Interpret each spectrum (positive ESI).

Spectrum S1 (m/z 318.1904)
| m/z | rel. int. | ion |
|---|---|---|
| 201.1232 | 100 |  |
| 86.0965 | 68 | C5H12N+ |
| 318.1906 | 57 | C15H28NO6+ (precursor) |
| 115.0753 | 24 | C6H11O2+ |
| 85.0285 | 15 | C4H5O2+ |
| 69.0701 | 13 | C5H9+ |
| 97.0648 | 13 | C6H9O+ |
| 229.1183 | 13 |  |
| 157.0866 | 10 | C8H13O3+ |
| 155.1181 | 8 |  |
| 162.0223 | 8 |  |
| 60.0812 | 7 | C3H10N+ |
| 71.0494 | 7 | C4H7O+ |
| 130.0498 | 6 | C5H8NO3+ |
| 139.0756 | 6 | C8H11O2+ |
| 144.1019 | 5 | C7H14NO2+ |
| 184.0967 | 5 | C9H14NO3+ |
| 110.0710 | 5 |  |
| 116.0706 | 4 | C5H10NO2+ |
| 202.1266 | 4 |  |
| 135.0914 | 4 |  |
| 173.0920 | 4 |  |
| 183.1127 | 4 |  |
| 198.0872 | 4 |  |
| 241.1063 | 4 |  |
| 225.0867 | 4 |  |
| 88.0391 | 4 |  |
| 156.0769 | 3 |  |
| 259.1164 | 3 |  |
| 84.0806 | 3 |  |
| 300.1320 | 3 |  |
Interpretation: Ion formula C15H28NO6+; adduct and structure open. A better scan would help confirm this. Confidence 0.91. tR 38 s.

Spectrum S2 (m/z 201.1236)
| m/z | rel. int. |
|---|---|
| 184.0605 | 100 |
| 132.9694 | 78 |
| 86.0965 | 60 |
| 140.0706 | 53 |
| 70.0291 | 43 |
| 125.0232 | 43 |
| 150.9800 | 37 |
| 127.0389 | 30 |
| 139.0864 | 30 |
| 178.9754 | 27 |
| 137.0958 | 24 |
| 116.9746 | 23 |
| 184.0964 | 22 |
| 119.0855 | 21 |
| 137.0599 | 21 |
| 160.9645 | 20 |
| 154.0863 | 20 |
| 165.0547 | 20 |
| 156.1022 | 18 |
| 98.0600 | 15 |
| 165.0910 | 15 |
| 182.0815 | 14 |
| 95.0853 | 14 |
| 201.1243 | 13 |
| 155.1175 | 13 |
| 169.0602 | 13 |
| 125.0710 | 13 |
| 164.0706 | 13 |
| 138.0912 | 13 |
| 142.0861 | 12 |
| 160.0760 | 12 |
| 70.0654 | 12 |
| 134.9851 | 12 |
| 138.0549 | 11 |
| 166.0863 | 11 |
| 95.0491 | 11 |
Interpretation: Best ion formula, uncertain: C9H17N2O3+. tR 38 s.

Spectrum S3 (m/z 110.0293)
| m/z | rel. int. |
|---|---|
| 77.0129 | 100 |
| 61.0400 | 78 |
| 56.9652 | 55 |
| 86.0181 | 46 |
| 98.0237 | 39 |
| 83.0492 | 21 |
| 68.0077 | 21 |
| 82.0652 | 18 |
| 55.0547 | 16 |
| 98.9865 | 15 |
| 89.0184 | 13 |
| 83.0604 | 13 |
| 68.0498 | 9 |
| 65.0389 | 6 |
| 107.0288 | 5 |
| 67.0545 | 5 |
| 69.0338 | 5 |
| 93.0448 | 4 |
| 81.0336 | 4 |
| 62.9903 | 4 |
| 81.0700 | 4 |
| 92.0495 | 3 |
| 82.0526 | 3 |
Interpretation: No confident formula. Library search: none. tR 38 s.

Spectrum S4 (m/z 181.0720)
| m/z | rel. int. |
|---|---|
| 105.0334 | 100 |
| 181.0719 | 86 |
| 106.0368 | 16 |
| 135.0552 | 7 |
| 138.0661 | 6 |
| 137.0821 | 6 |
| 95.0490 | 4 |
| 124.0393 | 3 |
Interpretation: Ion formula C7H9N4O2+; adduct and structure open. tR 39 s.

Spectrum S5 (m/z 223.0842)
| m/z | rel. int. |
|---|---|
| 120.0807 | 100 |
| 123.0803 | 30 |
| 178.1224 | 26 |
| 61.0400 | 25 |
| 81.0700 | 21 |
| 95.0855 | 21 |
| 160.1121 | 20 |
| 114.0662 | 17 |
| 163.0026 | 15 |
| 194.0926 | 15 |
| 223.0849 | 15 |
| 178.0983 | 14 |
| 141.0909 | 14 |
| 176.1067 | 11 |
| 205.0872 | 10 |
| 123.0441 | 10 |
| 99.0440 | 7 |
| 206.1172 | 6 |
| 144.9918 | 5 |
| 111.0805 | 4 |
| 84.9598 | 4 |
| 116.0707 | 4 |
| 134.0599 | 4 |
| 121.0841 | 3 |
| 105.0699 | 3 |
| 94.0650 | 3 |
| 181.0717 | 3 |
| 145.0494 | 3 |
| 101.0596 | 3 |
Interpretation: By mass alone: 141.0909 C8H13O2+, 120.0807 C8H10N+, 114.0662 C4H8N3O+, 99.0440 C5H7O2+, 81.0700 C6H9+. Possible markers: 120.0807 (phenylalanine immonium). No confident formula. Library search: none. tR 39 s.

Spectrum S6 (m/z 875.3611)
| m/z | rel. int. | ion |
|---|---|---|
| 126.0549 | 100 | C6H8NO2+ |
| 204.0866 | 94 | C8H14NO5+ |
| 219.1340 | 55 | C9H19N2O4+ |
| 186.0760 | 39 | C8H12NO4+ |
| 144.0654 | 26 | C6H10NO3+ |
| 138.0548 | 22 | C7H8NO2+ |
| 84.0445 | 19 | C4H6NO+ |
| 274.0919 | 19 | C11H16NO7+ |
| 60.0448 | 14 | C2H6NO+ |
| 132.1018 | 13 | C6H14NO2+ |
| 168.0652 | 9 | C8H10NO3+ |
| 173.1283 | 9 | C8H17N2O2+ |
| 167.0341 | 7 | C8H7O4+ |
| 121.0284 | 7 | C7H5O2+ |
| 422.2134 | 7 | C17H32N3O9+ |
| 197.0441 | 6 | C9H9O5+ |
| 366.1390 | 5 | C14H24NO10+ |
| 292.1021 | 5 | C11H18NO8+ |
| 201.1231 | 4 | C9H17N2O3+ |
| 98.0600 | 4 |  |
| 205.0903 | 4 |  |
| 179.0338 | 3 |  |
| 96.0444 | 3 |  |
| 86.0964 | 3 |  |
| 220.1370 | 3 |  |
| 127.0583 | 3 |  |
Interpretation: Best ion formula, uncertain: C34H59N4O22+. Confidence 0.68. tR 40 s.

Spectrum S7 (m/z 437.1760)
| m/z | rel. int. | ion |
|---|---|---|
| 61.0401 | 100 |  |
| 165.0910 | 26 | C10H13O2+ |
| 59.0496 | 20 | C3H7O+ |
| 126.0550 | 16 | C6H8NO2+ |
| 109.1011 | 11 | C8H13+ |
| 137.0960 | 10 | C9H13O+ |
| 204.0868 | 9 | C8H14NO5+ |
| 186.0761 | 8 | C8H12NO4+ |
| 233.1493 | 8 | C10H21N2O4+ |
| 144.0657 | 8 | C6H10NO3+ |
| 138.0551 | 8 | C7H8NO2+ |
| 74.0602 | 6 | C3H8NO+ |
| 107.0491 | 6 | C7H7O+ |
| 79.0543 | 6 | C6H7+ |
| 141.0183 | 5 | C6H5O4+ |
| 84.0445 | 5 | C4H6NO+ |
| 183.1017 | 5 | C10H15O3+ |
| 114.0659 | 3 |  |
Interpretation: Best ion formula, uncertain: C17H29N2O11+. Confidence 0.51. tR 40 s.

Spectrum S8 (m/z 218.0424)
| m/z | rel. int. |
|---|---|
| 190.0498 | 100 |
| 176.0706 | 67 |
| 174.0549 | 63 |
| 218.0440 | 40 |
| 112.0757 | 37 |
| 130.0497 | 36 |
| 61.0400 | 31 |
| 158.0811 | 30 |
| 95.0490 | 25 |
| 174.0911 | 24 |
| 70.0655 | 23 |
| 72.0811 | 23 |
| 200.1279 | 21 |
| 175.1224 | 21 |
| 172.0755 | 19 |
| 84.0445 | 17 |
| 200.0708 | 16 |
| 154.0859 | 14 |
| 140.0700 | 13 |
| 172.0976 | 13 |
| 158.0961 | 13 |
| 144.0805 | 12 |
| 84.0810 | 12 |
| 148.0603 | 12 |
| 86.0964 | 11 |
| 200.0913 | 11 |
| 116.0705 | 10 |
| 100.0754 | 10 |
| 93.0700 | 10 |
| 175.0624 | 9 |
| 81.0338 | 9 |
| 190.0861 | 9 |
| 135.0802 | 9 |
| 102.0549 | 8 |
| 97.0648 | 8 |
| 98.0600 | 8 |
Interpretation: Best ion formula, uncertain: C9H9NNaO4+. This ion alone may not settle the call. Much of the strong signal is not assigned to this ion. tR 41 s.

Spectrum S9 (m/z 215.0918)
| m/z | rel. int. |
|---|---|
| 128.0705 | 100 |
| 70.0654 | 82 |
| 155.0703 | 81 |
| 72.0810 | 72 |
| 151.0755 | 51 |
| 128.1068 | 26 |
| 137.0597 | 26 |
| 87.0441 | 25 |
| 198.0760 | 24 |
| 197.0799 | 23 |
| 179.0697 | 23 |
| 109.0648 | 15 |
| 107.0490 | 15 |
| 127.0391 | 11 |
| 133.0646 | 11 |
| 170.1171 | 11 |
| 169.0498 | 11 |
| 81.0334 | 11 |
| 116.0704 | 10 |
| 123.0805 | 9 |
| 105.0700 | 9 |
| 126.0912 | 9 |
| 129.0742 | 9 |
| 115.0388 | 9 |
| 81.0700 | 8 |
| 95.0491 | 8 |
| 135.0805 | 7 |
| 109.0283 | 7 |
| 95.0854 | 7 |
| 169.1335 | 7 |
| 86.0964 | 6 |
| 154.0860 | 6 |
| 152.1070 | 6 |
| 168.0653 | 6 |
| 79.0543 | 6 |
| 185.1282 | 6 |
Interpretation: Mass differences fit 2 H2O to 179.0697, C2H6O to 169.0498, C2H4O2 to 155.0703, CH2O2 + H2O to 151.0755. By mass alone: 168.0653 C8H10NO3+, 155.0703 C8H11O3+, 154.0860 C8H12NO2+, 152.1070 C9H14NO+, 135.0805 C9H11O+, 127.0391 C6H7O3+, 123.0805 C8H11O+, 115.0388 C5H7O3+, 109.0648 C7H9O+, 109.0283 C6H5O2+, 107.0490 C7H7O+, 105.0700 C8H9+, 95.0854 C7H11+, 95.0491 C6H7O+, 87.0441 C4H7O2+, 81.0700 C6H9+, 81.0334 C5H5O+, 79.0543 C6H7+, 72.0810 C4H10N+, 70.0654 C4H8N+. Possible markers: 70.0654 (proline immonium). No confident formula. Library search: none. tR 41 s.

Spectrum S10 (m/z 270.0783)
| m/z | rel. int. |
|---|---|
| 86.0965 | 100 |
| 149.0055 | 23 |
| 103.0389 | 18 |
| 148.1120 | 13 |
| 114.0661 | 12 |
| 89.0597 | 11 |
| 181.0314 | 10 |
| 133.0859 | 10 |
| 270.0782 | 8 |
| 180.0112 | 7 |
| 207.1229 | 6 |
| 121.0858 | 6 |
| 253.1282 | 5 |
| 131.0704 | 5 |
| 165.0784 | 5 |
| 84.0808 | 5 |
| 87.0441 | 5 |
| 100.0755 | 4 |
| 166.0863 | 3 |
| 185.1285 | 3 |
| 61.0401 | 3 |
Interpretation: By mass alone: 148.1120 C10H14N+, 131.0704 C6H11O3+, 103.0389 C4H7O3+, 89.0597 C4H9O2+, 86.0965 C5H12N+. Possible markers: 86.0965 (leucine or isoleucine immonium). Tentative formulas, best first: C12H16NO4S+, score 0.10. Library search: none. tR 42 s.

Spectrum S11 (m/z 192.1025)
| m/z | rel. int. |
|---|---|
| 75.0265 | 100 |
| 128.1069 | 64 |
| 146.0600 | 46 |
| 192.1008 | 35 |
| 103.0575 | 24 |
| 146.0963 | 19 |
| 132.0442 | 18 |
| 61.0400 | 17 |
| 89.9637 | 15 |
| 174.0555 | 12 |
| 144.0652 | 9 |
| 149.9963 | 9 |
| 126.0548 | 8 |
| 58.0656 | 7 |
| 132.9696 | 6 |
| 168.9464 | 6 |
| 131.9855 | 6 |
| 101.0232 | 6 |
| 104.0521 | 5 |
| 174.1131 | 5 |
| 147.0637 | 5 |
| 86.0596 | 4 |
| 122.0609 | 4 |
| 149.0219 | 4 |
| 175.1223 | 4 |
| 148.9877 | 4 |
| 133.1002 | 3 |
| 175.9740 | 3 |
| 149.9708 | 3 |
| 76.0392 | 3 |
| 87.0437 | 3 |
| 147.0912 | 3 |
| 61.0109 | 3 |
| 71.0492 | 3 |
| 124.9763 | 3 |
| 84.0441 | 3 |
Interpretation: Ion formula C11H14NO2+; adduct and structure open. A better scan would help confirm this. tR 42 s.

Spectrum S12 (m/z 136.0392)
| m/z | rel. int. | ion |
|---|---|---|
| 136.0394 | 100 | C7H6NO2+ (precursor) |
| 108.0443 | 53 | C6H6NO+ (CO lost) |
| 80.0496 | 38 | C5H6N+ (C2O2 lost) |
| 91.0543 | 14 |  |
| 126.0548 | 9 |  |
| 119.0487 | 3 |  |
| 73.0288 | 3 |  |
| 123.0315 | 3 |  |
| 79.0543 | 3 |  |
| 55.0183 | 3 | C3H3O+ (C4H3NO lost) |
| 109.0759 | 2 |  |
| 81.0699 | 2 |  |
| 109.0648 | 2 |  |
| 95.0491 | 2 |  |
| 107.0492 | 2 |  |
| 94.0650 | 2 |  |
| 72.0810 | 2 |  |
| 92.0495 | 2 |  |
| 108.0807 | 2 |  |
| 65.0059 | 2 |  |
| 109.0478 | 2 |  |
Interpretation: Tentatively 5-Aminosalicylic acid, Nc1ccc(O)c(C(=O)O)c1 (C7H7NO3, [M+H-H2O]+). Confidence 0.64. tR 42 s.
Ranked candidates for C7H7NO3 [M+H-H2O]+: 5-Aminosalicylic acid, Nc1ccc(O)c(C(=O)O)c1, p=64%; 3-Hydroxyanthranilic acid, Nc1c(O)cccc1C(=O)O, p=6%; 3-aminosalicylic acid, Nc1cccc(C(=O)O)c1O, p=4%; none of these, p=26%

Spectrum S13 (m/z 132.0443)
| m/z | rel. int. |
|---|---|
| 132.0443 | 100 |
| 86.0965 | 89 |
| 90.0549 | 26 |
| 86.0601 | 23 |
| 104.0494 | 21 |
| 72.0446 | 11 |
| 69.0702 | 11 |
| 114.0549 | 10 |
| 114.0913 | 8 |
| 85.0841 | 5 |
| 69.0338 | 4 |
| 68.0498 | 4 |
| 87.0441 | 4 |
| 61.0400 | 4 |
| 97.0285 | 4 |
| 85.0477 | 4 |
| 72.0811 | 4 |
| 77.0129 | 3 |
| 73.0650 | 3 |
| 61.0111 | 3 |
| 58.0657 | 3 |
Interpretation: Ion formula C8H6NO+; adduct and structure open. This ion alone may not settle the call. Much of the strong signal is not assigned to this ion. tR 42 s.

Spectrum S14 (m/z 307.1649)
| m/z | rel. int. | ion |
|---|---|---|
| 307.1636 | 100 | C16H23N2O4+ (precursor) |
| 104.0528 | 44 |  |
| 136.0617 | 34 |  |
| 146.0635 | 29 |  |
| 86.0965 | 24 | C5H12N+ |
| 185.1283 | 24 | C9H17N2O2+ |
| 98.0600 | 21 | C5H8NO+ |
| 261.1595 | 21 | C15H21N2O2+ (CH2O2 lost) |
| 147.0765 | 19 | C5H11N2O3+ |
| 126.0912 | 16 | C7H12NO+ |
| 132.0443 | 16 | C8H6NO+ |
| 132.1015 | 16 | C6H14NO2+ |
| 114.0660 | 14 |  |
| 134.0448 | 13 | C4H8NO4+ |
| 174.0585 | 12 |  |
| 86.0601 | 11 | C4H8NO+ |
| 56.0499 | 10 | C3H6N+ |
| 88.0394 | 9 | C3H6NO2+ |
| 61.0110 | 9 |  |
| 102.0551 | 8 | C4H8NO2+ |
| 175.0713 | 8 | C6H11N2O4+ |
| 150.0576 | 8 |  |
| 129.0655 | 8 | C5H9N2O2+ |
| 125.1069 | 8 | C7H13N2+ |
| 93.0695 | 7 | C7H9+ |
| 219.1337 | 7 | C9H19N2O4+ (C7H4 lost) |
| 60.0446 | 6 | C2H6NO+ |
| 87.0998 | 6 |  |
| 105.0697 | 6 | C8H9+ |
| 130.0494 | 6 | C5H8NO3+ |
| 122.0964 | 6 | C8H12N+ |
| 84.0806 | 6 | C5H10N+ |
| 61.0400 | 5 |  |
| 85.0283 | 5 | C4H5O2+ |
| 143.1178 | 5 | C7H15N2O+ |
| 162.0914 | 4 | C10H12NO+ |
Interpretation: Best ion formula, uncertain: C16H23N2O4+. A better scan would help confirm this. Confidence 0.75. tR 43 s.

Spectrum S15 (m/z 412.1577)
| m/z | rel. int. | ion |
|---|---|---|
| 161.0741 | 100 |  |
| 90.0372 | 51 |  |
| 114.0662 | 40 | C4H8N3O+ |
| 282.0933 | 38 | C9H15N4NaO5+• |
| 70.0654 | 25 | C4H8N+ |
| 89.0709 | 23 | C3H9N2O+ |
| 136.0618 | 20 | C5H6N5+ |
| 213.1236 | 17 | C10H17N2O3+ |
| 216.0803 | 16 | C16H10N+ |
| 116.0703 | 15 | C5H10NO2+ |
| 394.1457 | 15 |  |
| 234.1118 | 13 | C13H16NO3+ |
| 229.1547 | 12 |  |
| 187.0529 | 7 |  |
| 234.0900 | 7 |  |
| 218.0429 | 7 |  |
| 144.0478 | 7 |  |
| 146.0269 | 7 |  |
| 229.1177 | 6 | C10H17N2O4+ |
| 219.1047 | 6 |  |
| 184.0967 | 6 | C9H14NO3+ |
| 99.0804 | 6 | C6H11O+ |
| 72.0445 | 6 | C3H6NO+ |
| 86.0965 | 6 | C5H12N+ |
| 198.0909 | 5 | C13H12NO+ |
| 100.0758 | 5 | C5H10NO+ |
| 141.0908 | 5 | C8H13O2+ |
| 130.0497 | 5 | C5H8NO3+ |
| 120.0807 | 5 | C8H10N+ |
| 185.1273 | 5 |  |
| 159.1017 | 5 | C8H15O3+ |
| 81.0700 | 5 | C6H9+ |
| 273.1273 | 4 |  |
| 357.1458 | 4 |  |
| 236.1319 | 4 |  |
| 120.0443 | 4 | C7H6NO+ |
Interpretation: Best ion formula, uncertain: C18H23N5NaO5+. This ion alone may not settle the call. Confidence 0.55. tR 43 s.

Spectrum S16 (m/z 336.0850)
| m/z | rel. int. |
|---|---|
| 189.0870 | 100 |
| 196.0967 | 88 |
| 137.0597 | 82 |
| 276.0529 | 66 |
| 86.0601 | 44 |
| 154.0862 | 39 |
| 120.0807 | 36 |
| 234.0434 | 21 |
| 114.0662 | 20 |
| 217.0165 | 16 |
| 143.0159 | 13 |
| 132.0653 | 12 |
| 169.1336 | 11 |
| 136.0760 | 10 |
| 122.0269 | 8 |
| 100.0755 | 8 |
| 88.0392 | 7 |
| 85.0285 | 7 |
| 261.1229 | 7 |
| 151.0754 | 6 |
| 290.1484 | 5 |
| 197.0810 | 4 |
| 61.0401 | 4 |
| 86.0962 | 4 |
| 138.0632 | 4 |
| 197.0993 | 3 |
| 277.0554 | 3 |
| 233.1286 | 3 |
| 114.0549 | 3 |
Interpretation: By mass alone: 169.1336 C9H17N2O+, 154.0862 C8H12NO2+, 136.0760 C8H10NO+, 132.0653 C5H10NO3+, 120.0807 C8H10N+, 114.0662 C4H8N3O+, 100.0755 C5H10NO+, 88.0392 C3H6NO2+, 86.0601 C4H8NO+, 85.0285 C4H5O2+. Possible markers: 120.0807 (phenylalanine immonium). Tentative formulas, best first: C11H18N3O7S+, score 0.37. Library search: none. tR 43 s.

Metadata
Organism or sample type: Homo sapiens
Mass spectrometer: Q Exactive
Sample: clinical group: type 1 diabetes, overweight; material: urine; method: C18 RP-UHPLC, positive mode, Q Exactive
Title: IIN - Seed Urine Data
